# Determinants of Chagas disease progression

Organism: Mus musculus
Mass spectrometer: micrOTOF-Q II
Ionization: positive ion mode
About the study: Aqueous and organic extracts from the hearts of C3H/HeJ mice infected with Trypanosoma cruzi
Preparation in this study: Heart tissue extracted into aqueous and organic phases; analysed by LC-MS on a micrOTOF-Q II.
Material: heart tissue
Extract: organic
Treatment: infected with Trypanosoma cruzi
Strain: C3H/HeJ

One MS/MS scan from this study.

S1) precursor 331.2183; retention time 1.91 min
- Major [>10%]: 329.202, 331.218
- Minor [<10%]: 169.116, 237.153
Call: Tentative composition C23H27N2+.
